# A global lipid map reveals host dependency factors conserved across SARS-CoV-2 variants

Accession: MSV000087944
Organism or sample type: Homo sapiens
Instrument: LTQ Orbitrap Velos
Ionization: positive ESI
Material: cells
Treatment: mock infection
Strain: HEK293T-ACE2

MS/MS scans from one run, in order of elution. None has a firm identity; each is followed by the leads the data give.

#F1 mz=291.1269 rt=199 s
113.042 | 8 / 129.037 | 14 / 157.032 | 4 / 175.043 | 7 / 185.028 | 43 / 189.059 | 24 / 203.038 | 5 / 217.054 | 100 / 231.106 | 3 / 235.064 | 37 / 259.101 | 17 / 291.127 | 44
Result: Best ion formula, uncertain: C13H23O5S+. Estimated probability 0.66.
Peak assignments: m/z 113.042 C6H9S+; m/z 129.037 C6H9OS+; m/z 175.043 C7H11O3S+; m/z 189.059 C8H13O3S+; m/z 203.038 C8H11O4S+ loss of C5H12O; m/z 217.054 C9H13O4S+ loss of C4H10O; m/z 235.064 C9H15O5S+ loss of C4H8; m/z 259.101 C12H19O4S+ loss of CH4O; m/z 291.127 C13H23O5S+ (precursor)

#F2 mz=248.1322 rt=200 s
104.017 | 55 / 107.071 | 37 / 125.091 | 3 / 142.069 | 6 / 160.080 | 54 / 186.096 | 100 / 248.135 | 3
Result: Ion C11H22NO3S+, likely [M+H]+ of C11H21NO3S; structure open. Estimated probability 0.83.
Ranked candidates for C11H21NO3S [M+H]+: OCCOCCOC(=S)NC1CCCCC1 (in silico) 0.21; other 0.79
Peak assignments: m/z 104.017 C3H6NOS+; m/z 107.071 C4H11O3+; m/z 142.069 C7H12NS+; m/z 160.080 C7H14NOS+ loss of C4H8O2; m/z 186.096 C9H16NOS+ loss of C2H6O2; m/z 248.135 C11H22NO3S+ (precursor)

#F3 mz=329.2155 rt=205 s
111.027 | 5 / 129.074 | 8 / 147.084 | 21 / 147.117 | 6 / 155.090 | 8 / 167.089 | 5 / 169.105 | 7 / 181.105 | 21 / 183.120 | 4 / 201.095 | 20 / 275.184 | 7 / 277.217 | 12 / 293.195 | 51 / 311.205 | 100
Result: Best ion formula, uncertain: C18H33O3S+. Estimated probability 0.54.
Peak assignments: m/z 111.027 C6H7S+; m/z 129.074 C7H13S+; m/z 147.084 C7H15OS+; m/z 147.117 C11H15+; m/z 155.090 C9H15S+; m/z 167.089 C10H15S+; m/z 169.105 C10H17S+; m/z 181.105 C11H17S+; m/z 183.120 C11H19S+; m/z 201.095 C10H17O2S+; m/z 275.184 C18H27S+ loss of 3 H2O; m/z 277.217 C18H29O2+ loss of H4OS; m/z 293.195 C18H29OS+ loss of 2 H2O; m/z 311.205 C18H31O2S+ loss of H2O

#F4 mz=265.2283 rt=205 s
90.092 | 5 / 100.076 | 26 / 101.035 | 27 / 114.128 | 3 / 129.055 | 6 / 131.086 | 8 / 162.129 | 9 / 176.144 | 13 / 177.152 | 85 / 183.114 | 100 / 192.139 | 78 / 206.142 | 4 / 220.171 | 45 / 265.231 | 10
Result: Precursor loses C2H7N to 220.171. Low-mass fragments fit 162.129 C11H16N+, 100.076 C5H10NO+, 90.092 C4H12NO+. No formula scored well. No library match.

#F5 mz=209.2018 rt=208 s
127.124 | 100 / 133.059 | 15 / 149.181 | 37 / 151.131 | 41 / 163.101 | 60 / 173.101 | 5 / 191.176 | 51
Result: Ion C13H25N2+, likely [M+H]+ of C13H24N2; structure open. Some main peaks are unassigned, so the spectrum may be mixed.

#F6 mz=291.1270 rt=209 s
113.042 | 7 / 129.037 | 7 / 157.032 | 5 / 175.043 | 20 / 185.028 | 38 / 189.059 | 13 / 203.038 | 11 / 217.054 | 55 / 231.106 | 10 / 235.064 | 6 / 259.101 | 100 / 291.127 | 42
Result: Best ion formula, uncertain: C13H23O5S+. Estimated probability 0.66.
Peak assignments: m/z 113.042 C6H9S+; m/z 129.037 C6H9OS+; m/z 157.032 C7H9O2S+; m/z 175.043 C7H11O3S+; m/z 189.059 C8H13O3S+; m/z 203.038 C8H11O4S+ loss of C5H12O; m/z 217.054 C9H13O4S+ loss of C4H10O; m/z 231.106 C11H19O3S+ loss of C2H4O2; m/z 235.064 C9H15O5S+ loss of C4H8; m/z 259.101 C12H19O4S+ loss of CH4O; m/z 291.127 C13H23O5S+ (precursor)

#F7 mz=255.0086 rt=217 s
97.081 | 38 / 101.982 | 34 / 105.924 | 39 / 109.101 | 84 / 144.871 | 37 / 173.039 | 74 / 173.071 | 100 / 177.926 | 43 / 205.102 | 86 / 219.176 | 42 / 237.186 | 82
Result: Best ion formula, uncertain: C10H11N2S3+. This scan alone may not settle the call.

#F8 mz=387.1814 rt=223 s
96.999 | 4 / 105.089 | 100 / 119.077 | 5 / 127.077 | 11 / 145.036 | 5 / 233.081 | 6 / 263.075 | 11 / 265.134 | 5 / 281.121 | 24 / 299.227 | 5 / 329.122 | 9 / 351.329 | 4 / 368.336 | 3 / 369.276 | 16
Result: Best ion formula, uncertain: C22H27O6+. Another ion of the same compound would help confirm this. Some main peaks are unassigned, so the spectrum may be mixed.

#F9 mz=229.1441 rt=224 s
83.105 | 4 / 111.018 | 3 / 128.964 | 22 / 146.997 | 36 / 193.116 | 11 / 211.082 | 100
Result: The ion is C12H21O4+. This scan alone may not settle the call. Some main peaks are unassigned, so the spectrum may be mixed.

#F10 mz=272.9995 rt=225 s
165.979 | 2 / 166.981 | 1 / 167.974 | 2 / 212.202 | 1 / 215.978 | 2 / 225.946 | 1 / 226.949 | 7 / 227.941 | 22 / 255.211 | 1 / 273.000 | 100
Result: Likely inorganic or metal-containing ion. Estimated probability 0.80.

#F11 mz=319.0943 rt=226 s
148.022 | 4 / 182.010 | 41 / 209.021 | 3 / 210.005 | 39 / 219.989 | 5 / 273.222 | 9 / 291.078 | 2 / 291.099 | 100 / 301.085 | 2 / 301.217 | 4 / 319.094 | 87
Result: Ion C16H19N2OS2+, likely [M+H]+ of C16H18N2OS2; structure open. Estimated probability 0.87.
Peak assignments: m/z 148.022 C8H6NS+; m/z 182.010 C8H8NS2+; m/z 210.005 C9H8NOS2+; m/z 219.989 C10H6NOS2+ loss of C6H13N; m/z 291.099 C15H19N2S2+ loss of CO; m/z 319.094 C16H19N2OS2+ (precursor)

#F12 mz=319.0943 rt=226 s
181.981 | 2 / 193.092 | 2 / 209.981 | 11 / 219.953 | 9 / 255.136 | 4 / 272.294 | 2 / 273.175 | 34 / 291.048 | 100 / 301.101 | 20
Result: Best ion formula, uncertain: C16H19N2OS2+. This scan alone may not settle the call. Some main peaks are unassigned, so the spectrum may be mixed.

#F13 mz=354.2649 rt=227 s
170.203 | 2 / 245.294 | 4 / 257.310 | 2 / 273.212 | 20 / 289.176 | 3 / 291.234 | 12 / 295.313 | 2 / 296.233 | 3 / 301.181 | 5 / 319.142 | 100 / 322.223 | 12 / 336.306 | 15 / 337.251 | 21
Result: The ion is C20H36NO4+. This scan alone may not settle the call. Some main peaks are unassigned, so the spectrum may be mixed.

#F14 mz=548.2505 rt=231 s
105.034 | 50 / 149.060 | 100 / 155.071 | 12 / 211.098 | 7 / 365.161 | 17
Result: Likely bis[2-(2-benzoyloxyethoxy)ethyl] hexanedioate, O=C(CCCCC(=O)OCCOCCOC(=O)c1ccccc1)OCCOCCOC(=O)c1ccccc1 (C28H34O10, [M+NH4]+). Likely class: Benzene and substituted derivatives. Estimated probability 0.72.
Ranked candidates for C28H34O10 [M+NH4]+: bis[2-(2-benzoyloxyethoxy)ethyl] hexanedioate, O=C(CCCCC(=O)OCCOCCOC(=O)c1ccccc1)OCCOCCOC(=O)c1ccccc1 0.72; O=C(CCCCC(=O)OCCOCCC(=O)Oc1ccccc1)OCCOCCOC(=O)c1ccccc1 0.04; other 0.24
Peak assignments: m/z 105.034 C7H5O+ benzoyl; m/z 149.060 C9H9O2+; m/z 155.071 C8H11O3+; m/z 211.098 C11H15O4+; m/z 365.161 C19H25O7+

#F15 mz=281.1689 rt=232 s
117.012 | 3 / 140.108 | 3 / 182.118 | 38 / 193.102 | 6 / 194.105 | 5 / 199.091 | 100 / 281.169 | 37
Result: Ion C15H25N2OS+, likely [M+H]+ of C15H24N2OS; structure open. Estimated probability 0.87.
Ranked candidates for C15H24N2OS [M+H]+: 1,3-dicyclohexyl-2-sulfanylideneimidazolidin-4-one, O=C1CN(C2CCCCC2)C(=S)N1C1CCCCC1 0.37; 5-cyclohexyl-2-(cyclohexylamino)-1,3-thiazol-4-ol, Oc1nc(NC2CCCCC2)sc1C1CCCCC1 0.21; O=C1C(C2CCCCC2)NC(=S)N1C1CCCCC1 (in silico) 0.03; other 0.39
Peak assignments: m/z 199.091 C9H15N2OS+ loss of C6H10; m/z 281.169 C15H25N2OS+ (precursor)

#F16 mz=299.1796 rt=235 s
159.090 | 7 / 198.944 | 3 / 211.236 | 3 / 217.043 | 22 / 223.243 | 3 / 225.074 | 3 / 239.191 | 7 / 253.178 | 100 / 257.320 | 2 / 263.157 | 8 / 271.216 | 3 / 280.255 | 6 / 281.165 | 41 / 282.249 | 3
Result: Best ion formula, uncertain: C15H27N2O2S+. Another ion of the same compound would help confirm this.

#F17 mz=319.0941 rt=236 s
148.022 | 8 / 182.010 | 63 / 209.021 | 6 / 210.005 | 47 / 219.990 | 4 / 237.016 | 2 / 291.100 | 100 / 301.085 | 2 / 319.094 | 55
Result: Ion C16H19N2OS2+, likely [M+H]+ of C16H18N2OS2; structure open. Estimated probability 0.87.
Peak assignments: m/z 148.022 C8H6NS+; m/z 182.010 C8H8NS2+; m/z 209.021 C9H9N2S2+; m/z 210.005 C9H8NOS2+; m/z 219.990 C10H6NOS2+ loss of C6H13N; m/z 291.100 C15H19N2S2+ loss of CO; m/z 319.094 C16H19N2OS2+ (precursor)

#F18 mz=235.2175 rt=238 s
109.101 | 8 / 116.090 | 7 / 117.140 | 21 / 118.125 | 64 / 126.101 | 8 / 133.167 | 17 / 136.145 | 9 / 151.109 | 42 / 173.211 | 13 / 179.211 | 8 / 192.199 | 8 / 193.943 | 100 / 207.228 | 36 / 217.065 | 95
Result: Low-mass fragments fit 117.140 C6H17N2+. No formula scored well. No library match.

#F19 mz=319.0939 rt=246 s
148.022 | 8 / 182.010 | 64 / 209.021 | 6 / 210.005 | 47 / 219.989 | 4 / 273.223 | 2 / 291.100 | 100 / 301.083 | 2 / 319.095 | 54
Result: Ion C16H19N2OS2+, likely [M+H]+ of C16H18N2OS2; structure open. Estimated probability 0.87.
Peak assignments: m/z 148.022 C8H6NS+; m/z 182.010 C8H8NS2+; m/z 209.021 C9H9N2S2+; m/z 210.005 C9H8NOS2+; m/z 219.989 C10H6NOS2+ loss of C6H13N; m/z 291.100 C15H19N2S2+ loss of CO; m/z 319.095 C16H19N2OS2+ (precursor)

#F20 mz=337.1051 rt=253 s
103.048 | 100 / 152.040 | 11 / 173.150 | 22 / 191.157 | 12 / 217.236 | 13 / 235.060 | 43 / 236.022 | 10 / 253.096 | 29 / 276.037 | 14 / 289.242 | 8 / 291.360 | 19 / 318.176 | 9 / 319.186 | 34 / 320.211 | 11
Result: Best ion formula, uncertain: C18H18NaO5+. Another ion of the same compound would help confirm this. Some main peaks are unassigned, so the spectrum may be mixed.

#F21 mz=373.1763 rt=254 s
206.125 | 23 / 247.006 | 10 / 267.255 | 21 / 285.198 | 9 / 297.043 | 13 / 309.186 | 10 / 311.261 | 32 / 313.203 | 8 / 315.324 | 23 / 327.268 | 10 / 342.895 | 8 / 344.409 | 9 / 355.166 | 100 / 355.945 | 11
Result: Best ion formula, uncertain: C20H25N2O5+. Some main peaks are unassigned, so the spectrum may be mixed.

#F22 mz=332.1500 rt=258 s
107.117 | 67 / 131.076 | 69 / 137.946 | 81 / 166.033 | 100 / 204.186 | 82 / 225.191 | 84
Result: Best ion formula, uncertain: C18H22NO5+. This scan alone may not settle the call.

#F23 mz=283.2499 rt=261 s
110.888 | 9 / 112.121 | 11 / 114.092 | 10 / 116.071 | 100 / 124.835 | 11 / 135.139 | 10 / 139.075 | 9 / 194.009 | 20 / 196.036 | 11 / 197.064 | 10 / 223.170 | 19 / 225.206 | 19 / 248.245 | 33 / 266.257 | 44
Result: Low-mass fragments fit 114.092 C6H12NO+. No formula scored well. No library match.

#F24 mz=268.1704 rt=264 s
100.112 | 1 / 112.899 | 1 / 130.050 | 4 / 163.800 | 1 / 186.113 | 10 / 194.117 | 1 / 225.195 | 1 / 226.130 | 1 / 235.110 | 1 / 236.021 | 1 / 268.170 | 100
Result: Low-mass fragments fit 100.112 C6H14N+. No formula scored well. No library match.

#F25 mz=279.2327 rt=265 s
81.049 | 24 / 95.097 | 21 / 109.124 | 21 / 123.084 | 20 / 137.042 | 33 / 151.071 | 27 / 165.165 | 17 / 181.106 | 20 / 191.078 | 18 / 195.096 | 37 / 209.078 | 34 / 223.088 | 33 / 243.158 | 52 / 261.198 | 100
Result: The ion is C18H31O2+. This scan alone may not settle the call. Some main peaks are unassigned, so the spectrum may be mixed.

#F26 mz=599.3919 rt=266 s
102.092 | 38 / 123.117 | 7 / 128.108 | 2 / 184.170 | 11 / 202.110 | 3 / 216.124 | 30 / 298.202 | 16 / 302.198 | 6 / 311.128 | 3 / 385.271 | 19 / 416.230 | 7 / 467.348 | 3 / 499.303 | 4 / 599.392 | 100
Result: Low-mass fragments fit 128.108 C7H14NO+, 123.117 C9H15+, 102.092 C5H12NO+. Ranked ion formulas (unconfirmed): C31H55N2O9+ 0.47. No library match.

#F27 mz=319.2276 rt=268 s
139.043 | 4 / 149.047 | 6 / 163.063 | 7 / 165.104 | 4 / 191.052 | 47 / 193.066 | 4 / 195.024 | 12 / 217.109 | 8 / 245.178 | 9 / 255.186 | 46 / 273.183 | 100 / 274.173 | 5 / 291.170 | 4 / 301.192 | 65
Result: Best ion formula, uncertain: C20H31O3+. This scan alone may not settle the call. Some main peaks are unassigned, so the spectrum may be mixed.

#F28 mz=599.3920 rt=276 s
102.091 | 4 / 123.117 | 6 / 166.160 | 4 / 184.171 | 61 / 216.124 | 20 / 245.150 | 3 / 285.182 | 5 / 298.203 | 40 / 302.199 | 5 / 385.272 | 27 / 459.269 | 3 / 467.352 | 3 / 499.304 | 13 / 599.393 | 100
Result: Low-mass fragments fit 166.160 C11H20N+, 123.117 C9H15+. No formula scored well. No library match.

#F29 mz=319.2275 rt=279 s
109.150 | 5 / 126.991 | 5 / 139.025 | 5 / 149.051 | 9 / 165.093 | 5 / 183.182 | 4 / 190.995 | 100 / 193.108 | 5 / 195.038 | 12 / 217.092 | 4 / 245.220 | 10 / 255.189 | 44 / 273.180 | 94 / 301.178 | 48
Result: The ion is C20H31O3+. This scan alone may not settle the call. Some main peaks are unassigned, so the spectrum may be mixed.
